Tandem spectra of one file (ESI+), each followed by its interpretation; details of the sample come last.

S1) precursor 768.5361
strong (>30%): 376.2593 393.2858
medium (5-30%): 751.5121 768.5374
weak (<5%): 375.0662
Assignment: Tentatively CC(C)(C)C(=O)Nc1cc(NC(=O)C(C)(C)C)cc(NC(=O)C(C)(C)C)c1 (C21H33N3O3, [2M+NH4]+). Another ion of the same compound would help confirm this. Confidence 0.55. Observed at 0.5 min.
Fragment ions: 376.2593: C21H34N3O3+; 393.2858: C21H37N4O3+; 751.5121: C42H67N6O6+ (loss of NH3); 768.5374: precursor

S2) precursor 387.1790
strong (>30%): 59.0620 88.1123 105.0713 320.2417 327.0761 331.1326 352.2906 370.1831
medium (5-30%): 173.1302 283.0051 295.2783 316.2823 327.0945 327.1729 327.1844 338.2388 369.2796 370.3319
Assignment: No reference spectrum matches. No confident formula. Small ions: 88.1123 C5H14N+. Observed at 0.9 min.

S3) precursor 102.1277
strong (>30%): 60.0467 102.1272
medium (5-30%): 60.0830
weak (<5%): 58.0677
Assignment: Best ion formula, uncertain: C6H16N+. Observed at 1.3 min.

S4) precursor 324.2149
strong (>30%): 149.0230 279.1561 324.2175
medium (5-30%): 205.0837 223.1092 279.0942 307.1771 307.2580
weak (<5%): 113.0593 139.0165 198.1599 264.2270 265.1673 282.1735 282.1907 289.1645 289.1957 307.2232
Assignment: Best ion formula, uncertain: C18H30NO4+. A better scan would help confirm this. Observed at 1.3 min.

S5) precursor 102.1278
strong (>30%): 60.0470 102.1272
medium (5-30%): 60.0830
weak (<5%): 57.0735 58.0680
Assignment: Best ion formula, uncertain: C6H16N+. Observed at 1.5 min.

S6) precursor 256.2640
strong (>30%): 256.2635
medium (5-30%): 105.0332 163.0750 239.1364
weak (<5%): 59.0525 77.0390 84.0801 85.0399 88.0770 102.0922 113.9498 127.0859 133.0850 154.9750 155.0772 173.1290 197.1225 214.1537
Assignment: Best ion formula, uncertain: C16H34NO+. Observed at 2.4 min.

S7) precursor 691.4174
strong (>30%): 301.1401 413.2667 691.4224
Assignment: Best ion formula, uncertain: C40H60NaO8+. Confidence 0.84. Observed at 3.3 min.
Fragment ions: 301.1401: C16H22NaO4+; 691.4224: precursor

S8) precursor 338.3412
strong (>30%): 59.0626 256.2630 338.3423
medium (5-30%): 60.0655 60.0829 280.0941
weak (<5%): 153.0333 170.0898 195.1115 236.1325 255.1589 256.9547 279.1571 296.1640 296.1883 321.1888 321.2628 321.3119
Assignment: Composition C22H44NO+; not identified further. A better scan would help confirm this. Observed at 3.6 min.

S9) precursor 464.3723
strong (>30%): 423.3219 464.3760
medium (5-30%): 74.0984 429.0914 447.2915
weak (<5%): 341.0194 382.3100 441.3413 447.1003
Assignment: Reads as siloxane background ion. A better scan would help confirm this. Confidence 0.86. Observed at 3.6 min.

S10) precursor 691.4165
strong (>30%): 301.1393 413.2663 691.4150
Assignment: Best ion formula, uncertain: C40H60NaO8+. Confidence 0.83. Observed at 3.8 min.
Fragment ions: 301.1393: C16H22NaO4+; 691.4150: precursor

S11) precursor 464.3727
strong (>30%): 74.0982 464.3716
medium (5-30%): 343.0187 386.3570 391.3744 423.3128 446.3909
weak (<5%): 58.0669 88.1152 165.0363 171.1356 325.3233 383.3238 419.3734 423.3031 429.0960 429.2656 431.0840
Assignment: Best ion formula, uncertain: C28H50NO4+. A better scan would help confirm this. Observed at 3.9 min.

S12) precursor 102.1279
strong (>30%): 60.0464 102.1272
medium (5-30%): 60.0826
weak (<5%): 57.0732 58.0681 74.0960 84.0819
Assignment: Best ion formula, uncertain: C6H16N+. Observed at 4.5 min.

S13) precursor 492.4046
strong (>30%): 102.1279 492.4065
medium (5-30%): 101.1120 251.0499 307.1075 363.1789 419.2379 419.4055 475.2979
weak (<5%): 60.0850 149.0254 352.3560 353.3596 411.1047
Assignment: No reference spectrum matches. Ranked ion formulas (unconfirmed): C30H54NO4+ (37% of fragment height). Small ions: 102.1279 C6H16N+. Observed at 4.6 min.

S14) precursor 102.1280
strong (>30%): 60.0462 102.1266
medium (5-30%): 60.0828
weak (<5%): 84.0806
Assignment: Best ion formula, uncertain: C6H16N+. Observed at 4.7 min.

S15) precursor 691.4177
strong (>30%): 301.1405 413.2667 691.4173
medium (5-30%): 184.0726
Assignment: C40H60NaO8+; most likely C40H60O8 as [M+Na]+. No structure assigned. Confidence 0.75. Observed at 4.8 min.
Fragment ions: 184.0726: C9H12O4+•; 301.1405: C16H22NaO4+; 691.4173: precursor

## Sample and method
Organism: Mus musculus
Study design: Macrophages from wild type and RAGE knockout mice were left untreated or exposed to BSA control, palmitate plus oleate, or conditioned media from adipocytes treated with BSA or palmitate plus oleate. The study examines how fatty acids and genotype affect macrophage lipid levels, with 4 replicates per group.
Method: QTOF positive mode
Treatment: adipocyte conditioned medium, BSA
Genotype: wild type
Material: macrophages
Study: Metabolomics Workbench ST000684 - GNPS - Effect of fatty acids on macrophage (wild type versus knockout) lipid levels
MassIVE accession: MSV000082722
